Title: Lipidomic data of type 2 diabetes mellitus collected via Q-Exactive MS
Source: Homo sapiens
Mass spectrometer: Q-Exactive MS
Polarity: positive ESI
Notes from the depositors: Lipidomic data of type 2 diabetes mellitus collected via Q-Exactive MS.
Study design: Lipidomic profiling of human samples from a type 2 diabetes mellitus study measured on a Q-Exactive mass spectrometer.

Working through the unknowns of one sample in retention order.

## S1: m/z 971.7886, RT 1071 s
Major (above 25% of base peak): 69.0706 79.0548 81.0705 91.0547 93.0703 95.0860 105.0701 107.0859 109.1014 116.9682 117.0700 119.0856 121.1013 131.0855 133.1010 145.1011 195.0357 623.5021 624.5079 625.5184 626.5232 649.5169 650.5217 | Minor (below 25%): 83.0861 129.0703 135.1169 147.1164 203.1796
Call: Tentative composition C63H104NO6+.

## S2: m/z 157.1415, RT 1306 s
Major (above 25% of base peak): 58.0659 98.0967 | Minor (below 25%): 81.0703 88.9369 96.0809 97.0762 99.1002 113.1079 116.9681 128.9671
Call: Tentatively Triacetonamine, CC1(C)CC(=O)CC(C)(C)N1 (C9H17NO, [M+H]+). What was isolated is the M+1 isotope of that ion. Confidence 0.62.

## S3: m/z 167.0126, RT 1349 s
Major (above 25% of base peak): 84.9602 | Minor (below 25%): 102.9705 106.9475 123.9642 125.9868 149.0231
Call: Likely inorganic or metal-containing ion. Confidence 0.80.
